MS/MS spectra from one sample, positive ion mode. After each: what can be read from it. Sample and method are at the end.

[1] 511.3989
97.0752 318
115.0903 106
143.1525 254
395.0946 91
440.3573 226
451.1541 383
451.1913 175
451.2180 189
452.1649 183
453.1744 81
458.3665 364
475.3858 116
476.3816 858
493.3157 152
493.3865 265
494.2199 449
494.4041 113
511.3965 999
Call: Best ion formula, uncertain: C30H55O6+. Elutes at 56 s.

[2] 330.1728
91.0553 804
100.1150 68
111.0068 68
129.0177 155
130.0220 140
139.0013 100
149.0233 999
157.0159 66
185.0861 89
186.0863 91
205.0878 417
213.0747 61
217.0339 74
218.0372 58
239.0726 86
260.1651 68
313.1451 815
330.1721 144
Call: Neutral losses: NH3 to 313.1451. Low-mass fragments fit 91.0553 C7H7+. Commonly read as 91.0553 (benzyl or tropylium), though other structures fit. Formula: undetermined. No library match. Elutes at 90 s.

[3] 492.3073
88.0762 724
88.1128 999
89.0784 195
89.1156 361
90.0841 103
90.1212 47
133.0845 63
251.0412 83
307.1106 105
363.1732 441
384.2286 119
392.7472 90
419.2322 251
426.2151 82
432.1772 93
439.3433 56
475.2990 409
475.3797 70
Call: Low-mass fragments fit 88.1128 C5H14N+, 88.0762 C4H10NO+. Formula: undetermined. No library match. Elutes at 90 s.

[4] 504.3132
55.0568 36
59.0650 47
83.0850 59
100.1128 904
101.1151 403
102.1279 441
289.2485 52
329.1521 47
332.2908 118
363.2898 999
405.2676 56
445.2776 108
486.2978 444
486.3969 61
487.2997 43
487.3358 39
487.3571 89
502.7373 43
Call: Low-mass fragments fit 102.1279 C6H16N+, 100.1128 C6H14N+, 83.0850 C6H11+. Formula candidates: C32H42NO4+ 0.13. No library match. Elutes at 94 s.

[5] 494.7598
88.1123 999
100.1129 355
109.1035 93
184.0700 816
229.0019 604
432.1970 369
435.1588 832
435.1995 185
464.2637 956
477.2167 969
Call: Low-mass fragments fit 100.1129 C6H14N+, 88.1123 C5H14N+. Formula: undetermined. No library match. Elutes at 98 s.

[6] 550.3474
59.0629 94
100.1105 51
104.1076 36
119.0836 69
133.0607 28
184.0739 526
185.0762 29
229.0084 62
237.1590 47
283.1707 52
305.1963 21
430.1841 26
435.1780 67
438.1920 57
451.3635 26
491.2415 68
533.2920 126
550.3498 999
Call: The ion is C27H53NO8P+. Elutes at 109 s.

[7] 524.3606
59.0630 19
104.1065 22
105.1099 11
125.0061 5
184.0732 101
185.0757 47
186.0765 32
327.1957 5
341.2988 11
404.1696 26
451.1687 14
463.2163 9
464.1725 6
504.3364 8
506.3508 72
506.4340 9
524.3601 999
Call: Best ion formula, uncertain: C26H53NO7P+. What was isolated is the M+2 isotope of that ion. Elutes at 111 s.

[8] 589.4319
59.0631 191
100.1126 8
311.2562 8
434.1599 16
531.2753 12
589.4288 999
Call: Best ion formula, uncertain: C30H62NaO9+. This ion alone may not settle the call. Elutes at 134 s.

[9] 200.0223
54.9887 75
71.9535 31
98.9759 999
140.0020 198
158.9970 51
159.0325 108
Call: Reads as calcium adduct ion (CaC6H10NO4+). (p = 0.80). Elutes at 210 s.

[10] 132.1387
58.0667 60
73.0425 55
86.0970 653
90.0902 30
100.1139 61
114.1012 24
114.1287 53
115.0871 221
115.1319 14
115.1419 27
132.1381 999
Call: Neutral losses: C2H6O to 86.0970. Low-mass fragments fit 114.1287 C7H16N+, 86.0970 C5H12N+. Commonly read as 86.0970 (leucine or isoleucine immonium), though other structures fit. Formula: undetermined. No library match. Elutes at 220 s.

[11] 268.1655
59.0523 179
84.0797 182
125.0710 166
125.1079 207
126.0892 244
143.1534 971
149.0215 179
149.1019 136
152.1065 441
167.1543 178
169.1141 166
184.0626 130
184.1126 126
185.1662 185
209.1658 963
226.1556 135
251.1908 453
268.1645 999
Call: Neutral losses: C2H2O to 226.1556. Low-mass fragments fit 167.1543 C10H19N2+, 143.1534 C8H19N2+, 125.1079 C7H13N2+. Formula: undetermined. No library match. Elutes at 226 s.

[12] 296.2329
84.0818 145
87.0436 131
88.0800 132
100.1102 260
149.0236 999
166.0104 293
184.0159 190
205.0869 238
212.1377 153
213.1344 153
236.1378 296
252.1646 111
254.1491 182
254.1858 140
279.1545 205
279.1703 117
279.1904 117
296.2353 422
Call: Neutral losses: C3H6 to 254.1858. Low-mass fragments fit 87.0436 C4H7O2+, 84.0818 C5H10N+. Formula: undetermined. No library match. Elutes at 228 s.

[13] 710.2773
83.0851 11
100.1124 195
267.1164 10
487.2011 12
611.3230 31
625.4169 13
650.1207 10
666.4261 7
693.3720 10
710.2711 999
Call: Low-mass fragments fit 100.1124 C6H14N+, 83.0851 C6H11+. Formula: undetermined. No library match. Elutes at 233 s.

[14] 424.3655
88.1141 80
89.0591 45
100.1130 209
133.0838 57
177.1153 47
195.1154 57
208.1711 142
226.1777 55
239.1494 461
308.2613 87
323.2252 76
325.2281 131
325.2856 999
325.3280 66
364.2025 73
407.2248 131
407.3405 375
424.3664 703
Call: Neutral losses: NH3 to 407.3405. Low-mass fragments fit 100.1130 C6H14N+. Formula: undetermined. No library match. Elutes at 234 s.

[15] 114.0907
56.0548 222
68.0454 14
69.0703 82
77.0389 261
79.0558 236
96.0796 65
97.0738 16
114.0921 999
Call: The ion is C6H12NO+. Elutes at 236 s.

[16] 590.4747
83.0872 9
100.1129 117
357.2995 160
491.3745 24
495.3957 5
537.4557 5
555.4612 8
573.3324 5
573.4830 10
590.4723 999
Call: Low-mass fragments fit 100.1129 C6H14N+. Formula candidates: C36H64NO5+ 0.26. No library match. Elutes at 285 s.

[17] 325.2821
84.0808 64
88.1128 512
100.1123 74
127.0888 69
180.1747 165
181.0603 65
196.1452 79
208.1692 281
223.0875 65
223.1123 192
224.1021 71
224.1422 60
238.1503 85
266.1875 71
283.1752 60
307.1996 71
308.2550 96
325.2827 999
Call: Neutral losses: NH3 to 308.2550. Low-mass fragments fit 100.1123 C6H14N+, 88.1128 C5H14N+, 84.0808 C5H10N+. Formula: undetermined. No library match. Elutes at 298 s.

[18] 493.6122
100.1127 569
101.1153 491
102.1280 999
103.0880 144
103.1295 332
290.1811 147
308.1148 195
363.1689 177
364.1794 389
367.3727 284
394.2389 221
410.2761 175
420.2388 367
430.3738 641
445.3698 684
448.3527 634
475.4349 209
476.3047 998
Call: Low-mass fragments fit 102.1280 C6H16N+, 100.1127 C6H14N+. Formula: undetermined. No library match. Elutes at 321 s.

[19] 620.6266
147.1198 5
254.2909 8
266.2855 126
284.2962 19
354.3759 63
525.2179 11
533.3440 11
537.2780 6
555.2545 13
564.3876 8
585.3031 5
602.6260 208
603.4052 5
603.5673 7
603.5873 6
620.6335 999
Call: Best ion formula, uncertain: C41H80NO2+. What was isolated is the M+2 isotope of that ion. Elutes at 527 s.

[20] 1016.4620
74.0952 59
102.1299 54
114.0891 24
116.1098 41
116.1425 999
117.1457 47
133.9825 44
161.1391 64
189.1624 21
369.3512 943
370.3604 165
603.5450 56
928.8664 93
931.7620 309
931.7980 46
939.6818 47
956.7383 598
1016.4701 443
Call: Low-mass fragments fit 161.1391 C6H17N4O+, 116.1425 C7H18N+. Formula: undetermined. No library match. Elutes at 623 s.

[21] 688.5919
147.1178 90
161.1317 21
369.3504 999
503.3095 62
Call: Low-mass fragments fit 147.1178 C11H15+. Formula candidates: C43H78NO5+ 0.16. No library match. Elutes at 644 s.

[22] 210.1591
59.0516 43
84.0827 25
85.0442 22
109.0395 85 C5H5N2O+
117.0904 25
126.0660 483 C5H8N3O+
127.9520 40
150.0218 28
151.0517 19
151.0853 64
151.1233 72 C9H15N2+
168.0766 78
168.1135 322 C8H14N3O+
168.1499 30 C9H18N3+
175.0933 20
193.1083 42
193.1416 87
210.1597 999 precursor
Call: Best ion formula, uncertain: C11H20N3O+. The call may need more than this one scan. (p = 0.68). Elutes at 704 s.

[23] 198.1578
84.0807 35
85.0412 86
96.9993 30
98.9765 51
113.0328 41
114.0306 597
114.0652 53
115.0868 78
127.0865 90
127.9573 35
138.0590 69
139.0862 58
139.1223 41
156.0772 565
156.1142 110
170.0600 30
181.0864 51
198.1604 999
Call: Low-mass fragments fit 139.1223 C8H15N2+, 114.0652 C4H8N3O+. Formula: undetermined. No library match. Elutes at 759 s.

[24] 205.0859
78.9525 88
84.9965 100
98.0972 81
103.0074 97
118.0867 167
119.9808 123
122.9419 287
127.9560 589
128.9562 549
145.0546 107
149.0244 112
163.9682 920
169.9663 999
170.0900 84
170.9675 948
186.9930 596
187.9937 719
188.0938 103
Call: Neutral losses: C4H8 to 149.0244. Low-mass fragments fit 98.0972 C6H12N+. Formula: undetermined. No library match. Elutes at 833 s.

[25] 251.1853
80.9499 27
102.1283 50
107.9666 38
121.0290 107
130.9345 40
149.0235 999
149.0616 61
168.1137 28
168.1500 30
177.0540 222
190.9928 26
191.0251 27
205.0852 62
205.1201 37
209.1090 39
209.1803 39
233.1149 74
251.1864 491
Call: Best ion formula, uncertain: C12H27O5+. The call may need more than this one scan. Elutes at 840 s.

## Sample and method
Sample origin: Homo sapiens
Treatment: rest
Clinical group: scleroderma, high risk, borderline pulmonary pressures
Material: plasma
Method: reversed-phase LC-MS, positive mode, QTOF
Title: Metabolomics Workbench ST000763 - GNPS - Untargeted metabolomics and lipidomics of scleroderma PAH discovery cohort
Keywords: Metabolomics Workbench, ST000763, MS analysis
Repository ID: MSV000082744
